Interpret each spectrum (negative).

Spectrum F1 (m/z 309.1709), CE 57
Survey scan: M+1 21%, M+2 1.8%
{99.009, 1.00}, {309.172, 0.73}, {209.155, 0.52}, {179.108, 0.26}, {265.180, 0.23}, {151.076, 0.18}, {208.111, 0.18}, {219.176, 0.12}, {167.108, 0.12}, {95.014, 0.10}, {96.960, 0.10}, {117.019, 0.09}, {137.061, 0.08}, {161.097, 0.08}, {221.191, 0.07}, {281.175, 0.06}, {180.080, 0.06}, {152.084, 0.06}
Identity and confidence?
The ion is C17H25O5-. This scan alone may not settle the call. Estimated probability 0.98. Elutes at 66 s.
Assigned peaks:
- 95.014 C5H3O2-
- 99.009 C4H3O3-
- 117.019 C4H5O4- (C13H20O lost)
- 137.061 C8H9O2- (C9H16O3 lost)
- 151.076 C9H11O2- (C8H14O3 lost)
- 161.097 C11H13O- (C6H12O4 lost)
- 167.108 C10H15O2- (C7H10O3 lost)
- 179.108 C11H15O2- (C6H10O3 lost)
- 208.111 C12H16O3-•
- 209.155 C13H21O2- (C4H4O3 lost)
- 219.176 C15H23O- (C2H2O4 lost)
- 221.191 C15H25O- (C2O4 lost)
- 309.172 precursor

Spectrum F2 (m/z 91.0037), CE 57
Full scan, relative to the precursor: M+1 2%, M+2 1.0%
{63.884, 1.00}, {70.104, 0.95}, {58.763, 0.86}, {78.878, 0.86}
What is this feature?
Tentative composition C2H3O4-. Much of the strong signal is not assigned to this ion. Elutes at 715 s.

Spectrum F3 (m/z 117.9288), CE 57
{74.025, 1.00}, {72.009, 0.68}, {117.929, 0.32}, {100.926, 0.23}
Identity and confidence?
No formula scored well. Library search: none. The spectrum may be mixed. Elutes at 496 s.

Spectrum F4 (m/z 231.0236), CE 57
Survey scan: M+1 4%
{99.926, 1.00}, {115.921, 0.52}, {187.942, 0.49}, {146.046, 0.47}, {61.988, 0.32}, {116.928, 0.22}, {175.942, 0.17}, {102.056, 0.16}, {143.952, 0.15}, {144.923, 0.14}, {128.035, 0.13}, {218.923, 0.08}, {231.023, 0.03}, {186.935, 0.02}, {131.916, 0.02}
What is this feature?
Reads as inorganic or metal-containing ion. Estimated probability 0.80. Elutes at 522 s.

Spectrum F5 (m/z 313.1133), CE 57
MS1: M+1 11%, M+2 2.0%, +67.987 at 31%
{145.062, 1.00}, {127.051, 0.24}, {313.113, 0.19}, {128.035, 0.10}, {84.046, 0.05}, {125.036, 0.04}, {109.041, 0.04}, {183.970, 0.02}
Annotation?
Tentative composition C12H17N4O6-. Estimated probability 0.54. Elutes at 512 s.
Assigned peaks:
- 84.046 C4H6NO-
- 109.041 C5H5N2O-
- 125.036 C5H5N2O2- (C7H12N2O4 lost)
- 127.051 C5H7N2O2- (C7H10N2O4 lost)
- 128.035 C5H6NO3- (C7H11N3O3 lost)
- 145.062 C5H9N2O3- (C7H8N2O3 lost)
- 313.113 precursor

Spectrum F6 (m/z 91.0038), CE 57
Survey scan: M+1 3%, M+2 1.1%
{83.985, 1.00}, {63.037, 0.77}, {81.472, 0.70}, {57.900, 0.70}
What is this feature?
Tentative composition C2H3O4-. Much of the strong signal is not assigned to this ion. Elutes at 662 s.

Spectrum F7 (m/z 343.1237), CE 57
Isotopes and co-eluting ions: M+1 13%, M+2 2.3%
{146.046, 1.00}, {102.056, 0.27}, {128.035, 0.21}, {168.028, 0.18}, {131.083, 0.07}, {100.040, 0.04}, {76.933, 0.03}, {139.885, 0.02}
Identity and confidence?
No formula scored well. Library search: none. Elutes at 524 s.

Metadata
Species named by the depositors: Eggerthella lenta
Instrument: Thermo Q Exactive HF hybrid Orbitrap
Run details: arg group: R; sample: R_2243_TP4i_1; time: 56; chromatography: HILIC; ACQUITY UPLC BEH Amide (150 x 2.1mm,1.7um); time point: TP4; material: Bacterial culture supernatant
Dataset: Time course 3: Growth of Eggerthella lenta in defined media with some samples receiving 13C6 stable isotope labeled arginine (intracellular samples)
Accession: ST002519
